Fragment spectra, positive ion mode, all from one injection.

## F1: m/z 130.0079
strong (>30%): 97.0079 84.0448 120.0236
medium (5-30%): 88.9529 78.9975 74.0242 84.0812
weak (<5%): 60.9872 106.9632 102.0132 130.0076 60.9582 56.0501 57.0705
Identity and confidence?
Likely aluminium adduct ion: AlC3H5NO3+. tR 230 s.

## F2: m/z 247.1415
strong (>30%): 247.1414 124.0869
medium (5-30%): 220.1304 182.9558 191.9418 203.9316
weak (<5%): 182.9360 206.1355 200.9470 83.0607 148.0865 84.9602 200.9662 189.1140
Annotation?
Losses from the precursor: HCN to 220.1304. By mass alone: 124.0869 C6H10N3+. tR 230 s.

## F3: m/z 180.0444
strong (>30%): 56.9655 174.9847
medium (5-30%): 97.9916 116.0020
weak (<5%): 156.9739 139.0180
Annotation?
Likely calcium adduct ion: CaC6H10N3O+. tR 228 s.

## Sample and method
Mass spectrometer: Q Exactive Plus
Sample: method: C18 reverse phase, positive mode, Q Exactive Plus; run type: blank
Title: Universtiy of Oklahoma USA soils 2019
Tags: soil, citizen science
